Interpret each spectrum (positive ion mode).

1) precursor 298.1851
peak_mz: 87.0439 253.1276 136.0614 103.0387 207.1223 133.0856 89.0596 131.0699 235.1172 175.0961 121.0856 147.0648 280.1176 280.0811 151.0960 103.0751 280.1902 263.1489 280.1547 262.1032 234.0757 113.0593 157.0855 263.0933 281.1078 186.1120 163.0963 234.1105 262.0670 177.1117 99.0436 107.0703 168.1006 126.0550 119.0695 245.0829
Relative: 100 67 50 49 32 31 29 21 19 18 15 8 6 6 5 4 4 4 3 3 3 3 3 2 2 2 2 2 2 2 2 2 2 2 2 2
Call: Tentative composition C12H28NO7+. RT = 144 s.
Peak assignments: 253.1276 C10H21O7+ loss of C2H7N; 235.1172 C10H19O6+ loss of C2H9NO; 207.1223 C9H19O5+ loss of C3H9NO2; 151.0960 C6H15O4+; 147.0648 C6H11O4+; 131.0699 C6H11O3+; 103.0751 C5H11O2+; 103.0387 C4H7O3+; 89.0596 C4H9O2+; 87.0439 C4H7O2+

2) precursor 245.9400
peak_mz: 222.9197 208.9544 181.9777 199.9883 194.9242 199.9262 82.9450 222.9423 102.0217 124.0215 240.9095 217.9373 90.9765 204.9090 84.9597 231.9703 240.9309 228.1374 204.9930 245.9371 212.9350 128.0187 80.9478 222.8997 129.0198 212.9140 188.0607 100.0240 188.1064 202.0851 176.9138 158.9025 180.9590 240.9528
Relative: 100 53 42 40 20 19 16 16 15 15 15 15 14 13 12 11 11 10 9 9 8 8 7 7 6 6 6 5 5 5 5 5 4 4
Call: Likely inorganic or metal-containing ion. RT = 40 s

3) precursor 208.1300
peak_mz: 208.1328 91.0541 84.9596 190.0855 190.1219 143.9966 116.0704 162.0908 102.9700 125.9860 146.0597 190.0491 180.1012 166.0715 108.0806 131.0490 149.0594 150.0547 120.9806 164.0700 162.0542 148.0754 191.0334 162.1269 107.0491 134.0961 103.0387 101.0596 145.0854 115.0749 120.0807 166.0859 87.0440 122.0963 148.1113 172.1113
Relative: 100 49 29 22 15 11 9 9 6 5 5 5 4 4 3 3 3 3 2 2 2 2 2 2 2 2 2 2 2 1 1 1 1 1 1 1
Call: By mass alone: 116.0704 C5H10NO2+. RT = 121 s

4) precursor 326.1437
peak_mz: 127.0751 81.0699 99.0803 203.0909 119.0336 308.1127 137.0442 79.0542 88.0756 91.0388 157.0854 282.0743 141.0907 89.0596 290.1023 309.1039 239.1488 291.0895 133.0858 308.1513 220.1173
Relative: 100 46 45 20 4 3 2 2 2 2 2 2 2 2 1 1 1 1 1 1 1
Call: Candidate ion formulas, none certain: C12H24NO9+ (score 0.86, explains 87%). Assuming C12H24NO9+: assigned ions: 203.0909 C9H15O5+, 127.0751 C7H11O2+, 99.0803 C6H11O+, 81.0699 C6H9+. RT = 144 s

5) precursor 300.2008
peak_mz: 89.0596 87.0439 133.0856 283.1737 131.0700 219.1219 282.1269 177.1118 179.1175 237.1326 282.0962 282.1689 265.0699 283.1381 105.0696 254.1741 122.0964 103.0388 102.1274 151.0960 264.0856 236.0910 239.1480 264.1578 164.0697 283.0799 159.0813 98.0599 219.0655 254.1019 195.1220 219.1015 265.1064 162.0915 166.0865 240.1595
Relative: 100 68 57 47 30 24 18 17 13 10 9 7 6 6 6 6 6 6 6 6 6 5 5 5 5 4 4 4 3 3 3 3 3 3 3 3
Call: Tentatively Hexaethylene glycol, OCCOCCOCCOCCOCCOCCO (C12H26O7, [M+NH4]+). RT = 120 s.
Structure candidates for C12H26O7 [M+NH4]+, most likely first: Hexaethylene glycol, OCCOCCOCCOCCOCCOCCO 0.70; none of these 0.30
Peak assignments: 283.1737 C12H27O7+ loss of NH3; 239.1480 C10H23O6+ loss of C2H7NO; 237.1326 C10H21O6+ loss of C2H9NO; 219.1219 C10H19O5+ loss of C2H11NO2; 151.0960 C6H15O4+; 131.0700 C6H11O3+; 105.0696 C8H9+; 103.0388 C4H7O3+; 89.0596 C4H9O2+; 87.0439 C4H7O2+

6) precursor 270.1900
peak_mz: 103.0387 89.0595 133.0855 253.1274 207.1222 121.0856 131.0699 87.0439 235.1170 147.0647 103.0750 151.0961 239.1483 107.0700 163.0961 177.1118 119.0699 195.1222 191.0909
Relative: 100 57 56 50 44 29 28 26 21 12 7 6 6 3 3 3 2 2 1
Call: By mass alone: 151.0961 C6H15O4+. RT = 143 s

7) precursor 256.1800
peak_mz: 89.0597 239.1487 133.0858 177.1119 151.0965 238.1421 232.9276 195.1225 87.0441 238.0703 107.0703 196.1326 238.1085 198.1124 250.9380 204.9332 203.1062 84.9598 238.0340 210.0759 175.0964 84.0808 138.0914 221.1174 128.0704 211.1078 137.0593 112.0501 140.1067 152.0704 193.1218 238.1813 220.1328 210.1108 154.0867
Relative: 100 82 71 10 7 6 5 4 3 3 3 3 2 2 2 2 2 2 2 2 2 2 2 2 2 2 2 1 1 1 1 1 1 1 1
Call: No confident match or formula. RT = 62 s

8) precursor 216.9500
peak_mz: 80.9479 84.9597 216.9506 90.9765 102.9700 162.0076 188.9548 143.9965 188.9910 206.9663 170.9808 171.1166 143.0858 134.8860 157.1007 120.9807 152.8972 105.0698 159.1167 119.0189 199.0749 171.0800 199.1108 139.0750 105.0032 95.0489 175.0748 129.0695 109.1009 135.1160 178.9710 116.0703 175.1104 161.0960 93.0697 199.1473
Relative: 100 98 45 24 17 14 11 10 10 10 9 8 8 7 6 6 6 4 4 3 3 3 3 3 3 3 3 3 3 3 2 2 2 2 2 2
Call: Likely inorganic or metal-containing ion. RT = 48 s

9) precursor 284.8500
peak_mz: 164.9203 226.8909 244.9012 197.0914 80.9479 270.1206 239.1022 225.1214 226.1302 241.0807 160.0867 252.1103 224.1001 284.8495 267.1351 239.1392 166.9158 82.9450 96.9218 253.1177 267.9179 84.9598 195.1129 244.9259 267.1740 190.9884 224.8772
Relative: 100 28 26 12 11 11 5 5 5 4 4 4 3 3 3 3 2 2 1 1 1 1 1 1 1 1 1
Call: Likely inorganic or metal-containing ion. RT = 39 s

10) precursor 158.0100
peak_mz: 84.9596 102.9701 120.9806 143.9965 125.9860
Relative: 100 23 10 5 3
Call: Likely inorganic or metal-containing ion. RT = 45 s

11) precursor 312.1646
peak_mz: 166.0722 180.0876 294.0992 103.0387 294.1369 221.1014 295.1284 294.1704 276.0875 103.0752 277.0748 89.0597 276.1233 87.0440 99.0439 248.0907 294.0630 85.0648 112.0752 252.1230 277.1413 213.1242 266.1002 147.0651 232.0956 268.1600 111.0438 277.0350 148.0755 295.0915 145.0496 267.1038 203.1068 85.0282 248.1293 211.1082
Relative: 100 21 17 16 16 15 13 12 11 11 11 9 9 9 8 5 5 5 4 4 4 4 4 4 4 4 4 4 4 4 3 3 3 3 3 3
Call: Tentative composition C12H26NO8+. This spectrum alone may not be enough to confirm it. RT = 62 s

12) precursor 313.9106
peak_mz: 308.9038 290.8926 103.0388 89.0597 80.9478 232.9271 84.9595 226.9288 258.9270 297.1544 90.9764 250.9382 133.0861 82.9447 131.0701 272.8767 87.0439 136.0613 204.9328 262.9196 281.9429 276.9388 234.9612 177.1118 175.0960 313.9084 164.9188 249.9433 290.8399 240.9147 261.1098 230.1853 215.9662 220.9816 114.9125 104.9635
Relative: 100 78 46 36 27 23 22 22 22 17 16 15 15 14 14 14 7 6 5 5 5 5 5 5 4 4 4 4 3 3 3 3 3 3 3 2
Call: Likely inorganic or metal-containing ion. RT = 45 s

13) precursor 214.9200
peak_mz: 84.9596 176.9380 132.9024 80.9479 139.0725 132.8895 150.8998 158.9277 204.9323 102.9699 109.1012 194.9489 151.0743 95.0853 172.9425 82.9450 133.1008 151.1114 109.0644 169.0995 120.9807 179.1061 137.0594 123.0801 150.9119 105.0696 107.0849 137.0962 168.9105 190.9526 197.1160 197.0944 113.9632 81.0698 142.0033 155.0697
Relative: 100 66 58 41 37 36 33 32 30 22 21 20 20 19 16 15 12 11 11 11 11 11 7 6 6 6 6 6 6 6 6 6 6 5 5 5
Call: Unknown. RT = 47 s

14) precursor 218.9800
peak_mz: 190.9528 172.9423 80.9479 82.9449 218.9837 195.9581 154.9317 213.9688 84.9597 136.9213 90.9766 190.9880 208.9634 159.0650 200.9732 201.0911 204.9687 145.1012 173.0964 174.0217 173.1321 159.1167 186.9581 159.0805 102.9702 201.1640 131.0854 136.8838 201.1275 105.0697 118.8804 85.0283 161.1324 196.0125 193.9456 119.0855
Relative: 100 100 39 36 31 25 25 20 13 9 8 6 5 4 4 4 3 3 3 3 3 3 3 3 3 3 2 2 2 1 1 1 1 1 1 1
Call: Likely inorganic or metal-containing ion. RT = 46 s

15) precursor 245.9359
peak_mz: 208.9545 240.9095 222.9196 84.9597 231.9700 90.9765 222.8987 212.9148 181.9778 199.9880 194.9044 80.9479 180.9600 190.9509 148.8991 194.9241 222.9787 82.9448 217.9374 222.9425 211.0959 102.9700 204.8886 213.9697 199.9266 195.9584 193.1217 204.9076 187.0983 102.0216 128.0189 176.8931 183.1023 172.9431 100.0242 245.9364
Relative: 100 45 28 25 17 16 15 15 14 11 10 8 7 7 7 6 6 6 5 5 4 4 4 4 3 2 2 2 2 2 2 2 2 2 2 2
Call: Likely inorganic or metal-containing ion. RT = 47 s

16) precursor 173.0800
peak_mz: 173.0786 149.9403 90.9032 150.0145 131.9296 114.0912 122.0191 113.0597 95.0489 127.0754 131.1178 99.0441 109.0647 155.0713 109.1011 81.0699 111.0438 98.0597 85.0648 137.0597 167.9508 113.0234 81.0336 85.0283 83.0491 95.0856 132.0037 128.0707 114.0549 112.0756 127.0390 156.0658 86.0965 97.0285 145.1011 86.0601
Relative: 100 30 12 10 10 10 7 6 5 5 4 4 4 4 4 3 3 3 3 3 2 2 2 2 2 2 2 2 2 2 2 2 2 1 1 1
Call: Mass differences fit CH2O2 to 127.0754, C2H4O2 to 113.0597, CH2O2 + H2O to 109.0647. By mass alone: 128.0707 C6H10NO2+, 127.0754 C7H11O2+, 127.0390 C6H7O3+, 114.0549 C5H8NO2+, 113.0597 C6H9O2+, 113.0234 C5H5O3+, 112.0756 C6H10NO+, 111.0438 C6H7O2+, 109.0647 C7H9O+, 99.0441 C5H7O2+, 98.0597 C5H8NO+, 95.0856 C7H11+, 95.0489 C6H7O+, 85.0648 C5H9O+, 85.0283 C4H5O2+, 83.0491 C5H7O+, 81.0699 C6H9+, 81.0336 C5H5O+. RT = 63 s
